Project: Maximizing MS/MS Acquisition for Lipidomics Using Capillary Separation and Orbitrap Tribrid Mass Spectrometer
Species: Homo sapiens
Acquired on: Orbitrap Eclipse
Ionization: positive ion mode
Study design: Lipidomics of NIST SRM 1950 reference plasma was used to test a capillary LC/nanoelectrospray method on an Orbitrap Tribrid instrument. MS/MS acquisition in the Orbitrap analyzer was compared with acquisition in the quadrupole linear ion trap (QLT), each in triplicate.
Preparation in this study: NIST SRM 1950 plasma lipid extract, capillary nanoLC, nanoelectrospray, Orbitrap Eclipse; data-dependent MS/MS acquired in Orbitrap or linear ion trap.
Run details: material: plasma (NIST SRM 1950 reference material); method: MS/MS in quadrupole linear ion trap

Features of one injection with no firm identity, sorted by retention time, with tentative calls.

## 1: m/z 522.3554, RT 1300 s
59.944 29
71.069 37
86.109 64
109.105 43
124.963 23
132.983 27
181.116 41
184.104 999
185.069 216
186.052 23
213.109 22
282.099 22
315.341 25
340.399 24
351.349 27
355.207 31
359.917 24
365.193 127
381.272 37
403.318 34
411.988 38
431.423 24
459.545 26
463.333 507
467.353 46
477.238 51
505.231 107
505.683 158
The ion is C26H53NO7P+. This scan alone may not settle the call. Much of the strong signal is not assigned to this ion.

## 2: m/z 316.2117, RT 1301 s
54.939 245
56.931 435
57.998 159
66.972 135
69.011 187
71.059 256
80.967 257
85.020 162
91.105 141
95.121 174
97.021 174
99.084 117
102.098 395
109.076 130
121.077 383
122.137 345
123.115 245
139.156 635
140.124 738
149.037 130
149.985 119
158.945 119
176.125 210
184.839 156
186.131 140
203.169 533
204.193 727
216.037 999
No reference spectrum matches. No confident formula.

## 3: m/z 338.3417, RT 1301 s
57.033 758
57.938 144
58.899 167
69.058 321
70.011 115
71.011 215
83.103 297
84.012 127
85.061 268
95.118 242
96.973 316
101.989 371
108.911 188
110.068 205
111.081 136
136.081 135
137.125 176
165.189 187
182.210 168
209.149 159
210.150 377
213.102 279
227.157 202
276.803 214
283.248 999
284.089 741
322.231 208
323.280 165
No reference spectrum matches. No confident formula.

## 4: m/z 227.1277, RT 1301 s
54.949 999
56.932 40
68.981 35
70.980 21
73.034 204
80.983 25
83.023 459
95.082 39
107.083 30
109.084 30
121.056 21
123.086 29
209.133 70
The ion is C12H19O4+. This scan alone may not settle the call. Much of the strong signal is not assigned to this ion.

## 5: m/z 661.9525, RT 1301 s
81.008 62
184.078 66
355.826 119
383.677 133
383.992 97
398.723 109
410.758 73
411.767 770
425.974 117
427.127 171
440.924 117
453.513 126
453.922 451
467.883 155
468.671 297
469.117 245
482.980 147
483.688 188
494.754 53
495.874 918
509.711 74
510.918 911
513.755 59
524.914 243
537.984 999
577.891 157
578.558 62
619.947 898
Likely inorganic or metal-containing ion.

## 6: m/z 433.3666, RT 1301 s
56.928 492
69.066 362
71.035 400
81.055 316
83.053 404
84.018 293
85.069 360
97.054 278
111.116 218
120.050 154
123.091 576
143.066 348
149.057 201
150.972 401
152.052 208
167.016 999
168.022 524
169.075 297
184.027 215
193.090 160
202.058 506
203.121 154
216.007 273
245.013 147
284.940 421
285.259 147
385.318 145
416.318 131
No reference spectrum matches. No confident formula.

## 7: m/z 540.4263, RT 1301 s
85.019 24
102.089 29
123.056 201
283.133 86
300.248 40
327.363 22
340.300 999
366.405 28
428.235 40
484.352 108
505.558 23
The ion is C31H58NO6+. This scan alone may not settle the call.

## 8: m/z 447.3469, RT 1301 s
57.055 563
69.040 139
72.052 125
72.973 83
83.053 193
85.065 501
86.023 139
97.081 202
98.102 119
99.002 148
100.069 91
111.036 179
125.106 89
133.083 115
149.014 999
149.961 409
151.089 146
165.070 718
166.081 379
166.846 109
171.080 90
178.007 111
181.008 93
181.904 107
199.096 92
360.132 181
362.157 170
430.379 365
Tentative composition C28H47O4+. Much of the strong signal is not assigned to this ion.

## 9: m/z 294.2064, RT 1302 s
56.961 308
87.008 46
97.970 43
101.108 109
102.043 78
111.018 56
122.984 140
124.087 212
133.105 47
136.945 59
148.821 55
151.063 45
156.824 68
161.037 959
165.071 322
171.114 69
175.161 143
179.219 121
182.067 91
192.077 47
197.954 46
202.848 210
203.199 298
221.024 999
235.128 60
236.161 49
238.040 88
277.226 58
Tentative composition C17H28NO3+. Much of the strong signal is not assigned to this ion.

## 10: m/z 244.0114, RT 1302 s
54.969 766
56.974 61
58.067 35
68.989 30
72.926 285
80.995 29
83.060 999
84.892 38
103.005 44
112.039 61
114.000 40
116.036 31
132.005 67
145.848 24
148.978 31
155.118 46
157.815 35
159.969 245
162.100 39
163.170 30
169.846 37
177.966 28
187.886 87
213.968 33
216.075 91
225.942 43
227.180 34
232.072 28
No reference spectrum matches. No confident formula.

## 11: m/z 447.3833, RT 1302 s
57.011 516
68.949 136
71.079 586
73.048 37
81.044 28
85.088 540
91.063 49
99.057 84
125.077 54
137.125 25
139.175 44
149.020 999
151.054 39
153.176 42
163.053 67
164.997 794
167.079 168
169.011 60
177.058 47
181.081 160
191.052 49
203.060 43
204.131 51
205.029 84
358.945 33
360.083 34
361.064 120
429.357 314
The ion is C29H51O3+. This scan alone may not settle the call. Much of the strong signal is not assigned to this ion.

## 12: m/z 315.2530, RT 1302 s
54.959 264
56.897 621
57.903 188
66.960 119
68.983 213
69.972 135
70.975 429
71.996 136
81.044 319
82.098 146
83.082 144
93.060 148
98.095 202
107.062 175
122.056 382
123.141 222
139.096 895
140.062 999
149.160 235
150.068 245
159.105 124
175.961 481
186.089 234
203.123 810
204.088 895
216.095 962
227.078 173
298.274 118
Tentative composition C18H35O4+. Much of the strong signal is not assigned to this ion.

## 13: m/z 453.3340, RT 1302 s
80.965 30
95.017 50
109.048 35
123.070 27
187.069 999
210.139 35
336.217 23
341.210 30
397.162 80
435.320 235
Tentative composition C28H46NaO3+. Another ion of the same compound would help confirm this.

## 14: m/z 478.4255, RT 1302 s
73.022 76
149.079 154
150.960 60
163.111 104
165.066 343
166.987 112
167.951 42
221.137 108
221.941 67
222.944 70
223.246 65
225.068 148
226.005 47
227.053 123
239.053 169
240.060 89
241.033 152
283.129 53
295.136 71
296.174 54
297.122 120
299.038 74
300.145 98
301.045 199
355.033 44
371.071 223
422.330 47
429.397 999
Tentative composition C30H56NO3+. Much of the strong signal is not assigned to this ion.

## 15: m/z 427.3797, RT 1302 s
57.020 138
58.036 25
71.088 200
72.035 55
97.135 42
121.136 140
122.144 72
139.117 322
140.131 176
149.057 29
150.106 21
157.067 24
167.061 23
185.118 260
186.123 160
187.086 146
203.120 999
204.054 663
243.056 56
Tentative composition C26H51O4+. This scan alone may not settle the call. Much of the strong signal is not assigned to this ion.

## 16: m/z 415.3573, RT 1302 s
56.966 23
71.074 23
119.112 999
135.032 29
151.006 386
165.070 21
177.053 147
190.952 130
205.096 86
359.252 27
The ion is C28H47O2+. This scan alone may not settle the call. Much of the strong signal is not assigned to this ion.

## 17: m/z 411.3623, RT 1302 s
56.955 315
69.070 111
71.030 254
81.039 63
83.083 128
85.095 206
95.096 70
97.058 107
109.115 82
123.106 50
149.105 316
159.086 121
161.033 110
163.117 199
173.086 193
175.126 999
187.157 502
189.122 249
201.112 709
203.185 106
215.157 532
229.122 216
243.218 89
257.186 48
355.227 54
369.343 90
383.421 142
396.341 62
Tentative composition C29H47O+. This scan alone may not settle the call. Much of the strong signal is not assigned to this ion.

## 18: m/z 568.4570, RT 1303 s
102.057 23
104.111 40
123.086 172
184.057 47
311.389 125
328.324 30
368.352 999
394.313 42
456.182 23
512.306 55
Ion C33H62NO6+, likely [M+H]+ of C33H61NO6; structure open. This scan alone may not settle the call.
Fragment ions: 368.352: C23H46NO2+
Chance of each structure for C33H61NO6 [M+H]+: CCCCCCCCCCCCCCCCCC(=O)OCCN1C(C)(C)CC(OC(=O)CCC(=O)O)CC1(C)C (in silico): 20%; not listed: 80%

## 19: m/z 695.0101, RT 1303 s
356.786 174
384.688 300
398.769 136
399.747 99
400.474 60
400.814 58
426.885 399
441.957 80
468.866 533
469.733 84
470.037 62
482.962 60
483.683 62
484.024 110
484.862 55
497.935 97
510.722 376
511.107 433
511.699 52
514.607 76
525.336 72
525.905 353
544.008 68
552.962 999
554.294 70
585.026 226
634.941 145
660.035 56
Likely inorganic or metal-containing ion.
